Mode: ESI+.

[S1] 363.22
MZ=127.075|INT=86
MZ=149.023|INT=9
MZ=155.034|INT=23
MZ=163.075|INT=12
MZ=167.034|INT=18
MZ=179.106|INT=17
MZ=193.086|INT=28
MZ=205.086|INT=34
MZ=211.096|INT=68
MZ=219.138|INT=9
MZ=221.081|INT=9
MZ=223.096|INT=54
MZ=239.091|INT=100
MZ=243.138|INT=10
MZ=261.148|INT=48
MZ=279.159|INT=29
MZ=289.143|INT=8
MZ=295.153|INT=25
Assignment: By mass alone: 155.034 C7H7O4+, 127.075 C7H11O2+. Retention time: 5.4 min.

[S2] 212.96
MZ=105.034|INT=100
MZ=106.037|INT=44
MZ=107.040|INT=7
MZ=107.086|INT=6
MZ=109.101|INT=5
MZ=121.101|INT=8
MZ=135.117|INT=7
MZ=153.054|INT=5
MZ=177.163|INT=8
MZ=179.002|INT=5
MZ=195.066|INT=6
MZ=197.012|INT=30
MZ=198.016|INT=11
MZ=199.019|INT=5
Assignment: No annotation. Retention time: 5.5 min.

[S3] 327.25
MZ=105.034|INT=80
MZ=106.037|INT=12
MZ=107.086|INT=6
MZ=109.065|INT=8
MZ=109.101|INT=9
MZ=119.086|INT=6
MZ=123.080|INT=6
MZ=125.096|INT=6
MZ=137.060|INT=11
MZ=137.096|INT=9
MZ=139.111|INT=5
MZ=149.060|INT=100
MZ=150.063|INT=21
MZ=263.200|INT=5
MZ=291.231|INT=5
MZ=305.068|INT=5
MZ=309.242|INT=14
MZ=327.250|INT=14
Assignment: By mass alone: 125.096 C8H13O+, 123.080 C8H11O+, 119.086 C9H11+, 109.101 C8H13+, 109.065 C7H9O+, 107.086 C8H11+. Retention time: 4.9 min.

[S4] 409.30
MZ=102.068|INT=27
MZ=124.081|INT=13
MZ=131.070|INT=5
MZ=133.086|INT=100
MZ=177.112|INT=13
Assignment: By mass alone: 133.086 C6H13O3+, 131.070 C6H11O3+. Retention time: 6.0 min.

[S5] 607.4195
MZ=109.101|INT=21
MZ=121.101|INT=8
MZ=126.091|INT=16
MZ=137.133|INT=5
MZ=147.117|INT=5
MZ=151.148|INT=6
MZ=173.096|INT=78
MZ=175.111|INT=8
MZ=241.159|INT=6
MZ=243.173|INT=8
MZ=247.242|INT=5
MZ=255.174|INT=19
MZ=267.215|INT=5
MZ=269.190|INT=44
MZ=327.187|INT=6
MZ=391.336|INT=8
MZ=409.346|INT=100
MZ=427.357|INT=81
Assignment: By mass alone: 151.148 C11H19+, 137.133 C10H17+, 126.091 C7H12NO+, 121.101 C9H13+, 109.101 C8H13+. Retention time: 5.4 min.

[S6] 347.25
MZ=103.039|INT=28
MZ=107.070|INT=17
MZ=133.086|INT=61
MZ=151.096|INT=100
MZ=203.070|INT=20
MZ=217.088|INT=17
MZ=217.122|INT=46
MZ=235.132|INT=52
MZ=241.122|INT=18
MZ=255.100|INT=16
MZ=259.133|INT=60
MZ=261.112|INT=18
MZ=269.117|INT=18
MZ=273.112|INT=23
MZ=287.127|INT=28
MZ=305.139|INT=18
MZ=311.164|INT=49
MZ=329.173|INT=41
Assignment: By mass alone: 151.096 C6H15O4+, 133.086 C6H13O3+, 107.070 C4H11O3+, 103.039 C4H7O3+. Retention time: 6.3 min.

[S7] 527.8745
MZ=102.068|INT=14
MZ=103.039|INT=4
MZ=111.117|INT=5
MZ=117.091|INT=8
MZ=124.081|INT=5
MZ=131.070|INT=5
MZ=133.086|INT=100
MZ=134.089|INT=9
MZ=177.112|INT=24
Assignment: By mass alone: 133.086 C6H13O3+, 131.070 C6H11O3+, 117.091 C6H13O2+. Retention time: 5.8 min.

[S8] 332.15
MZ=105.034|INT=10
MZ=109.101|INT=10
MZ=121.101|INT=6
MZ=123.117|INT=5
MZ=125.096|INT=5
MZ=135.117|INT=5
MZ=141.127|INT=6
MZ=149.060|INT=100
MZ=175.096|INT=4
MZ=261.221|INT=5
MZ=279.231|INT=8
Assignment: By mass alone: 141.127 C9H17O+, 135.117 C10H15+, 121.101 C9H13+, 109.101 C8H13+. Retention time: 5.1 min.

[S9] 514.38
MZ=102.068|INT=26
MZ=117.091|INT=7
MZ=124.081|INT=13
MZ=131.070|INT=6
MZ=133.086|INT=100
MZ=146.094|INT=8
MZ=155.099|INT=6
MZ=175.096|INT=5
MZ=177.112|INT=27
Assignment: By mass alone: 133.086 C6H13O3+, 131.070 C6H11O3+, 117.091 C6H13O2+. Retention time: 6.1 min.

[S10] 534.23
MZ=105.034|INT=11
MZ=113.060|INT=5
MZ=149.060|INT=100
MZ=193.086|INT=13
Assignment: No annotation. Retention time: 5.2 min.

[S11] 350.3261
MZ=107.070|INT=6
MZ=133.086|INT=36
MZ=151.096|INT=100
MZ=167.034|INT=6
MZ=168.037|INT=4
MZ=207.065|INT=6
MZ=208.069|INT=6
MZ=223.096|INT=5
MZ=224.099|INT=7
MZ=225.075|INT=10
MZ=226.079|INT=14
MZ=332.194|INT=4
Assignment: By mass alone: 151.096 C6H15O4+, 133.086 C6H13O3+, 107.070 C4H11O3+. Retention time: 5.9 min.

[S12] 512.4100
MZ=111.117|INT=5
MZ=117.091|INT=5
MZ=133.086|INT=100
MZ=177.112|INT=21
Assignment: By mass alone: 133.086 C6H13O3+, 111.117 C8H15+. Retention time: 5.6 min.

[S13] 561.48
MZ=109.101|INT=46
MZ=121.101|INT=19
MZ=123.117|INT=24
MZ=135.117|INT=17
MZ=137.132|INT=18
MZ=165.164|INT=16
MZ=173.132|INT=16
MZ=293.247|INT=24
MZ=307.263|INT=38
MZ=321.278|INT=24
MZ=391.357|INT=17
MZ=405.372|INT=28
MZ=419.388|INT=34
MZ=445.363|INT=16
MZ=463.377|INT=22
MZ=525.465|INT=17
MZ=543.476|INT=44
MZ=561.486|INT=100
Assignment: By mass alone: 173.132 C13H17+, 165.164 C12H21+, 137.132 C10H17+, 135.117 C10H15+, 123.117 C9H15+, 121.101 C9H13+, 109.101 C8H13+. Retention time: 5.5 min.

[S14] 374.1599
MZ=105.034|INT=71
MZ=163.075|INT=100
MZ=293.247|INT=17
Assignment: Not annotated. Retention time: 5.4 min.

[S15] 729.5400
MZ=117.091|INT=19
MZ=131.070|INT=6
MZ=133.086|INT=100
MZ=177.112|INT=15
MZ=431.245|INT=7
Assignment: By mass alone: 133.086 C6H13O3+, 131.070 C6H11O3+, 117.091 C6H13O2+. Retention time: 6.1 min.

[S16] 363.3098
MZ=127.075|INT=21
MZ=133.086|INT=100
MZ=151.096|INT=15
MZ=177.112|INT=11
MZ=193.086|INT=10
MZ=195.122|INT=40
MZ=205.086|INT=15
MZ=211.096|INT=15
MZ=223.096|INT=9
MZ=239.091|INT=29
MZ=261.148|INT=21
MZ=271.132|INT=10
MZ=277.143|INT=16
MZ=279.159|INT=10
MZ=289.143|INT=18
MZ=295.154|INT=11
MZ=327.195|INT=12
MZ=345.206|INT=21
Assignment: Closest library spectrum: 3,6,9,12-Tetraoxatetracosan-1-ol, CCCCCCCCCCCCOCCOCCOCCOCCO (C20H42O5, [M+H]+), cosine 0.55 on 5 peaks; too weak to name it. By mass alone: 133.086 C6H13O3+, 127.075 C7H11O2+. Retention time: 5.7 min.

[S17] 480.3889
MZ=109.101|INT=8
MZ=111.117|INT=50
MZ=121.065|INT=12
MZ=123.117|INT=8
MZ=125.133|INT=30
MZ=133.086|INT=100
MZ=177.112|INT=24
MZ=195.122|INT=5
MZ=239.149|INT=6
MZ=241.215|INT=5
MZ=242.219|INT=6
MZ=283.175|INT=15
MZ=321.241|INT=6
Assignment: By mass alone: 133.086 C6H13O3+, 125.133 C9H17+, 123.117 C9H15+, 121.065 C8H9O+, 111.117 C8H15+, 109.101 C8H13+. Retention time: 5.8 min.

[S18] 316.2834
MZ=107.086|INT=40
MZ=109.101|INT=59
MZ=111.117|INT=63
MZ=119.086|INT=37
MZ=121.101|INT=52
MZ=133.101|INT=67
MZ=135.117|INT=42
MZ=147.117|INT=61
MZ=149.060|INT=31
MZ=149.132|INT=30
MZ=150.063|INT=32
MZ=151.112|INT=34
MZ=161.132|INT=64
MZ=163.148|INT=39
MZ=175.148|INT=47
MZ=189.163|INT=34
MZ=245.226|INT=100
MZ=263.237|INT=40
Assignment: By mass alone: 111.117 C8H15+, 109.101 C8H13+, 107.086 C8H11+. Retention time: 5.6 min.

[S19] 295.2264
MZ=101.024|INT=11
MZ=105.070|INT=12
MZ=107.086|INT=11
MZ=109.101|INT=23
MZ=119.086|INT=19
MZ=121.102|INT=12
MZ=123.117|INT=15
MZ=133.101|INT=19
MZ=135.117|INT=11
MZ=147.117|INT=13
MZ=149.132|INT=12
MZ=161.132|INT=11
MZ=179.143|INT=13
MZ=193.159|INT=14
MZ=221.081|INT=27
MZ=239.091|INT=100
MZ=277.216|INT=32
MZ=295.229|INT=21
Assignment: By mass alone: 161.132 C12H17+, 149.132 C11H17+, 147.117 C11H15+, 135.117 C10H15+, 133.101 C10H13+, 123.117 C9H15+, 121.102 C9H13+, 119.086 C9H11+, 109.101 C8H13+, 107.086 C8H11+, 105.070 C8H9+, 101.024 C4H5O3+. Retention time: 6.4 min.

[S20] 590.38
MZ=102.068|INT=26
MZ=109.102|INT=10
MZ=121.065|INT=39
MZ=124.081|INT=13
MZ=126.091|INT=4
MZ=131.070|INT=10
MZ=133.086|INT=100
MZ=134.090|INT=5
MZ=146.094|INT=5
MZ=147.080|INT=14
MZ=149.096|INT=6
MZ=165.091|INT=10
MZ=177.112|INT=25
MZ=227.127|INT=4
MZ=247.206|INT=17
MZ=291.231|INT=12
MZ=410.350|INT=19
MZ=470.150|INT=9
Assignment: By mass alone: 149.096 C10H13O+, 133.086 C6H13O3+, 131.070 C6H11O3+, 121.065 C8H9O+, 109.102 C8H13+. Retention time: 5.6 min.

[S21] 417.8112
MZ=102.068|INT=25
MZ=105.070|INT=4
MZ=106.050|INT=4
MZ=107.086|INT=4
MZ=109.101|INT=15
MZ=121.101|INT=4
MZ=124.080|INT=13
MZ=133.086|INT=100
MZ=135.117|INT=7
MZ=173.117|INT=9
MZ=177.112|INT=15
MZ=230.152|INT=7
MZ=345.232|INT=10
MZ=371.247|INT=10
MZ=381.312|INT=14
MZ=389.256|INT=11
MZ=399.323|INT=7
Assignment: By mass alone: 173.117 C9H17O3+, 135.117 C10H15+, 133.086 C6H13O3+, 109.101 C8H13+. Retention time: 6.1 min.

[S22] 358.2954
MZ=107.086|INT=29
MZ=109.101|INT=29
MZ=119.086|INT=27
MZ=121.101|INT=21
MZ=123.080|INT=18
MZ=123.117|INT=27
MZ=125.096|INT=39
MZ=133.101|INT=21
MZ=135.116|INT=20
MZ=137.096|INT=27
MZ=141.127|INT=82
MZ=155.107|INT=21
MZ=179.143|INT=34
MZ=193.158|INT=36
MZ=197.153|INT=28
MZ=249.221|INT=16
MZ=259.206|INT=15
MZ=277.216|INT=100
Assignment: By mass alone: 155.107 C9H15O2+, 141.127 C9H17O+, 137.096 C9H13O+, 135.116 C10H15+, 133.101 C10H13+, 125.096 C8H13O+, 123.117 C9H15+, 123.080 C8H11O+, 121.101 C9H13+, 119.086 C9H11+, 109.101 C8H13+, 107.086 C8H11+. Retention time: 6.5 min.

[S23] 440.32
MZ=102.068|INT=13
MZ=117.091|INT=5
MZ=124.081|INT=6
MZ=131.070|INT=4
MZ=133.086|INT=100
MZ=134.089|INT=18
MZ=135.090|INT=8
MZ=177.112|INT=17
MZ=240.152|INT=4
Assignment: By mass alone: 133.086 C6H13O3+, 117.091 C6H13O2+. Retention time: 5.9 min.

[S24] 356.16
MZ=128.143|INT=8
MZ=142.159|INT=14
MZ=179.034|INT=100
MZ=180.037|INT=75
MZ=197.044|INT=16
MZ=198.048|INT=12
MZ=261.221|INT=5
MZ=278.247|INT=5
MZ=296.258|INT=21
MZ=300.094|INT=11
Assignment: By mass alone: 142.159 C9H20N+, 128.143 C8H18N+. Retention time: 5.1 min.

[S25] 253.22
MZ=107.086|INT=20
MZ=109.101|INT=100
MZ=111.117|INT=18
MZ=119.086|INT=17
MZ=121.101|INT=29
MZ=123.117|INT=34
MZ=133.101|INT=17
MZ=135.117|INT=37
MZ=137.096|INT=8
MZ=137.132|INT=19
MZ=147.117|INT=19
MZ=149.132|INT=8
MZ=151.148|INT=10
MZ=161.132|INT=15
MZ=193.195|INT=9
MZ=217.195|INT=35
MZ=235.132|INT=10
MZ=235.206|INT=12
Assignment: Unknown. Retention time: 5.2 min.

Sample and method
Listed for the study as a whole: Homo sapiens, Felis catus
Acquired on: qExactive
Extract: 70% methanol swab extract
Method: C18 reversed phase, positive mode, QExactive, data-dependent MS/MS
Title: Fermentation Festival Samples GNPS
